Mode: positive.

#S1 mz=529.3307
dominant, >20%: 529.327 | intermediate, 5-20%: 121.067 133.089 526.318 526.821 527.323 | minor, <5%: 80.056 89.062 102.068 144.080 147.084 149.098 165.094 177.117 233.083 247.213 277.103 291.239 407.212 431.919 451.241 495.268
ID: Ion formula probably C26H51NaO7P+. Another ion of the same compound would help confirm this. Retention time: 421 s.

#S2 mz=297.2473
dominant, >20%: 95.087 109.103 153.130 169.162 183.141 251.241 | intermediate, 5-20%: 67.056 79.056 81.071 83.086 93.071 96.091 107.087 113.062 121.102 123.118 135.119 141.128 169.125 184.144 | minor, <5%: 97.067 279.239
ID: Precursor loses CH2O2 to 251.241. By mass alone: 135.119 C10H15+, 109.103 C8H13+, 107.087 C8H11+, 95.087 C7H11+, 93.071 C7H9+, 83.086 C6H11+, 81.071 C6H9+, 79.056 C6H7+, 67.056 C5H7+. Retention time: 424 s.

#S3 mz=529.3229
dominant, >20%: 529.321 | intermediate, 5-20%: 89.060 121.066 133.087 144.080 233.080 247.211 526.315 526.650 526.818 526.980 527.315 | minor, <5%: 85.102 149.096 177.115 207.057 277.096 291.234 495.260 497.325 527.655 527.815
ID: The ion is C26H51NaO7P+. Another ion of the same compound would help confirm this. Retention time: 428 s.

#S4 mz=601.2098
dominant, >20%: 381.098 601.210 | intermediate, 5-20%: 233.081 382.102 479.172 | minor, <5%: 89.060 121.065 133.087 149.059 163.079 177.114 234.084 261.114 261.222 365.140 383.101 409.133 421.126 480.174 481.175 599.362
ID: Tentative formulas, best first: C22H37N2O17+, score 0.14. Retention time: 432 s.

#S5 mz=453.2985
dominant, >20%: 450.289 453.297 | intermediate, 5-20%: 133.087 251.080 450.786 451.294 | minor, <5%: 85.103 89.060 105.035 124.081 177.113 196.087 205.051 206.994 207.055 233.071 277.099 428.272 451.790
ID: Ion formula probably C27H42NaO4+. Another ion of the same compound would help confirm this. Retention time: 433 s.

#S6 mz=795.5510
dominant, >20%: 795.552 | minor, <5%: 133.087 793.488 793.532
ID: Ion formula probably C39H80NaO14+. Another ion of the same compound would help confirm this. Retention time: 433 s.

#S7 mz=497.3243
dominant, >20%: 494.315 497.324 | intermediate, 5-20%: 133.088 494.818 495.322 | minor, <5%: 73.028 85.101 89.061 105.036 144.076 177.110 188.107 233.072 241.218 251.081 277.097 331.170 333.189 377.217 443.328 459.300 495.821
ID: By mass alone: 89.061 C4H9O2+, 85.101 C6H13+. Retention time: 434 s.

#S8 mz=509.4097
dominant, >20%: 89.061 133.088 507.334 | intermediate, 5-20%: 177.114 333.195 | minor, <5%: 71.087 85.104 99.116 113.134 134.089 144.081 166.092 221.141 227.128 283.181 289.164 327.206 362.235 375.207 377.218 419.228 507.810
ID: Ion formula probably C27H57O8+. A better scan would help confirm this. Some main peaks are unassigned, so the spectrum may be mixed. Retention time: 437 s.

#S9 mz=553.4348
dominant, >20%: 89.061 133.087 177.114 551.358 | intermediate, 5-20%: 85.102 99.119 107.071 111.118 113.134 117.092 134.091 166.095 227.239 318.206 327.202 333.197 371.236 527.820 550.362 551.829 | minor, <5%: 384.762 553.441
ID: C29H61O9+; most likely C29H60O9 as [M+H]+. No structure assigned. Likely class: Organooxygen compounds. A better scan would help confirm this. Confidence 0.88. Retention time: 437 s.
Peaks: 327.202 = C14H31O8+; 227.239 = C15H31O+; 177.114 = C8H17O4+; 133.087 = C6H13O3+; 117.092 = C6H13O2+; 113.134 = C8H17+; 111.118 = C8H15+; 107.071 = C4H11O3+; 99.119 = C7H15+; 89.061 = C4H9O2+; 85.102 = C6H13+
Candidates for C29H60O9 [M+H]+, with the chance of each: CCCCCCCCCCCCCOCCOCCOCCOCCOCCOCCOCCOCCO: 0.19; something else: 0.81

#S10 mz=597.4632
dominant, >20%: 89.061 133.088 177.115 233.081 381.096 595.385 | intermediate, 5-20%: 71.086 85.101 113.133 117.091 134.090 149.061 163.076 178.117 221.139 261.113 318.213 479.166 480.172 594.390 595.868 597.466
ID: Ion formula probably C31H65O10+. A better scan would help confirm this. Retention time: 439 s.

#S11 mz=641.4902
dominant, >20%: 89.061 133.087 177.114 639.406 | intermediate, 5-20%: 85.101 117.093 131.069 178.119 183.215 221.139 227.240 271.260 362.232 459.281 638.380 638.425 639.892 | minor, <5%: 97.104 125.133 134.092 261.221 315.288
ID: C33H69O11+; most likely C33H68O11 as [M+H]+. No structure assigned. Likely class: Organooxygen compounds. A better scan would help confirm this. Confidence 0.84. Retention time: 439 s.
Peaks: 459.281 = C20H43O11+; 315.288 = C19H39O3+; 271.260 = C17H35O2+; 261.221 = C18H29O+; 227.240 = C15H31O+; 221.139 = C10H21O5+; 177.114 = C8H17O4+; 133.087 = C6H13O3+; 131.069 = C6H11O3+; 125.133 = C9H17+; 117.093 = C6H13O2+; 89.061 = C4H9O2+; 85.101 = C6H13+
Candidates for C33H68O11 [M+H]+, with the chance of each: C13-Alcohol-10-ethoxylate, CCCCCCCCCCCCCOCCOCCOCCOCCOCCOCCOCCOCCOCCOCCO: 0.27; something else: 0.73

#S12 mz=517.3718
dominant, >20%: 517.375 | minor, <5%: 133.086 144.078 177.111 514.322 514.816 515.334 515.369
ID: Ion formula probably C26H54NaO8+. A better scan would help confirm this. Retention time: 440 s.

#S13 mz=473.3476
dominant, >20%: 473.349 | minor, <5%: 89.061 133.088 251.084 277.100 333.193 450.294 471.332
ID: Ion formula probably C26H49O7+. A better scan would help confirm this. Retention time: 440 s.

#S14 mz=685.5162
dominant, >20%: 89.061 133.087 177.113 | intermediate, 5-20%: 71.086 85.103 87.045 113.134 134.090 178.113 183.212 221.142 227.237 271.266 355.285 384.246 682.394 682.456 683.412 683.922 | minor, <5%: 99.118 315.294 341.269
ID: C35H73O12+; most likely C35H72O12 as [M+H]+. No structure assigned. Likely class: Organooxygen compounds. Confidence 0.89. Retention time: 443 s.
Peaks: 355.285 = C21H39O4+; 341.269 = C20H37O4+; 271.266 = C17H35O2+; 227.237 = C15H31O+; 183.212 = C13H27+; 177.113 = C8H17O4+; 133.087 = C6H13O3+; 113.134 = C8H17+; 99.118 = C7H15+; 89.061 = C4H9O2+; 87.045 = C4H7O2+; 85.103 = C6H13+; 71.086 = C5H11+
Candidates for C35H72O12 [M+H]+, with the chance of each: CCCCCCCCCCCCCOCCOCCOCCOCCOCCOCCOCCOCCOCCOCCOCCO: 0.42; CC(C)CCCCCCCCCCOCCOCCOCCOCCOCCOCCOCCOCCOCCOCCOCCO: 0.05; something else: 0.53

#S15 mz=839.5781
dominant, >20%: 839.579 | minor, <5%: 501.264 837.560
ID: Ion formula probably C41H84NaO15+. A better scan would help confirm this. Retention time: 443 s.

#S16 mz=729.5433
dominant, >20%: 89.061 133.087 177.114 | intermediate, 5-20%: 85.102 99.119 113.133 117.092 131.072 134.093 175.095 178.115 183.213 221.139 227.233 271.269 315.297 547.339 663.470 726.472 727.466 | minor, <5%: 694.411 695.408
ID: Ion formula probably C37H77O13+. Another ion of the same compound would help confirm this. Confidence 0.78. Retention time: 444 s.
Peaks: 663.470 = C35H67O11+ (loss of C2H10O2); 547.339 = C24H51O13+; 221.139 = C10H21O5+; 183.213 = C13H27+; 177.114 = C8H17O4+; 175.095 = C8H15O4+; 133.087 = C6H13O3+; 131.072 = C6H11O3+; 117.092 = C6H13O2+; 113.133 = C8H17+; 99.119 = C7H15+; 89.061 = C4H9O2+; 85.102 = C6H13+

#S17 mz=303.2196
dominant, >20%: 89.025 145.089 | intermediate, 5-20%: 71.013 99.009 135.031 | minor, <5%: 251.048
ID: C16H31O5+; most likely C16H30O5 as [M+H]+. No structure assigned. A better scan would help confirm this. Confidence 0.84. Retention time: 446 s.
Peaks: 99.009 = C4H3O3+; 89.025 = C3H5O3+; 71.013 = C3H3O2+
Candidates for C16H30O5 [M+H]+, with the chance of each: dibutyl 2-butoxybutanedioate, CCCCOC(=O)CC(OCCCC)C(=O)OCCCC: 0.47; bis(2-methylpropyl) 2-(2-methylpropoxy)butanedioate, CC(C)COC(=O)CC(OCC(C)C)C(=O)OCC(C)C: 0.08; something else: 0.45

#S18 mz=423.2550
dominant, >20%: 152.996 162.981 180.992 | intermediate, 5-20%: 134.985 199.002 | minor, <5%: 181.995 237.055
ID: [M+H]+ of C20H39O7P; best candidate, uncertain: dibutyl 2-dibutoxyphosphorylbutanedioate, CCCCOC(=O)CC(C(=O)OCCCC)P(=O)(OCCCC)OCCCC. A better scan would help confirm this. Confidence 0.52. Retention time: 447 s.
Peaks: 237.055 = C8H14O6P+; 180.992 = C4H6O6P+; 162.981 = C4H4O5P+; 152.996 = C3H6O5P+; 134.985 = C3H4O4P+
Candidates for C20H39O7P [M+H]+, with the chance of each: dibutyl 2-dibutoxyphosphorylbutanedioate, CCCCOC(=O)CC(C(=O)OCCCC)P(=O)(OCCCC)OCCCC: 0.52; something else: 0.48

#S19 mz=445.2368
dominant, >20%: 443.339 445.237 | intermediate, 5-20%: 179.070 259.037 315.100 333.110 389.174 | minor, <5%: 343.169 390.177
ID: Ion formula probably C20H39NaO7P+. A better scan would help confirm this. Some main peaks are unassigned, so the spectrum may be mixed. Retention time: 447 s.

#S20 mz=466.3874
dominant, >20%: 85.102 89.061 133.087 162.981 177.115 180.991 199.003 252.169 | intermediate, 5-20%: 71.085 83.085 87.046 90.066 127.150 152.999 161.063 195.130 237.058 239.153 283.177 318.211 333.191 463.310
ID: By mass alone: 89.061 C4H9O2+, 87.046 C4H7O2+, 85.102 C6H13+, 83.085 C6H11+, 71.085 C5H11+. Commonly read as 89.061 (polyethylene glycol unit), though other structures fit. Retention time: 451 s.

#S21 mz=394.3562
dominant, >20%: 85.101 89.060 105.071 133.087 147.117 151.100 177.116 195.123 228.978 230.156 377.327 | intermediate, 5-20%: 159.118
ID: C21H48NO5+; most likely C21H44O5 as [M+NH4]+. No structure assigned. Likely class: Organooxygen compounds. A better scan would help confirm this. Confidence 0.90. Retention time: 453 s.
Peaks: 377.327 = C21H45O5+ (loss of NH3); 195.123 = C8H19O5+; 159.118 = C12H15+; 147.117 = C11H15+; 105.071 = C8H9+; 85.101 = C6H13+
Candidates for C21H44O5 [M+NH4]+, with the chance of each: 2-[2-[2-(2-tridecoxyethoxy)ethoxy]ethoxy]ethanol, CCCCCCCCCCCCCOCCOCCOCCOCCO: 0.12; 2-[2-[2-(2-tridecan-7-yloxyethoxy)ethoxy]ethoxy]ethanol, CCCCCCC(CCCCCC)OCCOCCOCCOCCO: 0.06; CCCCCCCCCCCC(C)OCCOCCOCCOCCO (in silico): 0.04; something else: 0.78

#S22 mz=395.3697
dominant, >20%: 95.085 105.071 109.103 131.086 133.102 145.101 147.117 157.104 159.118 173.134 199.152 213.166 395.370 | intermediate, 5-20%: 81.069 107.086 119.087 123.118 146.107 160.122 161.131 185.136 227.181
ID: Ion formula probably C29H47+. Likely class: Steroids and steroid derivatives. Confidence 0.88. Retention time: 465 s.
Peaks: 395.370 = precursor; 227.181 = C17H23+; 213.166 = C16H21+; 173.134 = C13H17+; 161.131 = C12H17+; 159.118 = C12H15+; 147.117 = C11H15+; 145.101 = C11H13+; 133.102 = C10H13+; 131.086 = C10H11+; 123.118 = C9H15+; 119.087 = C9H11+; 109.103 = C8H13+; 107.086 = C8H11+; 105.071 = C8H9+; 95.085 = C7H11+; 81.069 = C6H9+
Candidates, with the chance of each: Ikshusterol, CCC(CCC(C)C1CCC2C3C(O)C=C4CC(O)CCC4(C)C3CCC12C)C(C)C as [M+H-2H2O]+: 0.19; Stigmast-4-ene-3,6-diol, CCC(CCC(C)C1CCC2C3CC(O)C4=CC(O)CCC4(C)C3CCC12C)C(C)C as [M+H-2H2O]+: 0.04; CCC(CCC(C)C1CCC2C3C=CC4=CC=CCC4(C)C3CCC12C)C(C)C as [M+H]+: 0.04; something else: 0.73

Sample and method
Species: Homo sapiens
MS platform: maXis
Preparation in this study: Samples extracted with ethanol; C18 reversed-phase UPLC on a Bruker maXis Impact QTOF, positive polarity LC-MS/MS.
Material: skin swab
Clinical group: healthy late preterm infant
Method: C18 RP-UPLC maXis Impact positive mode
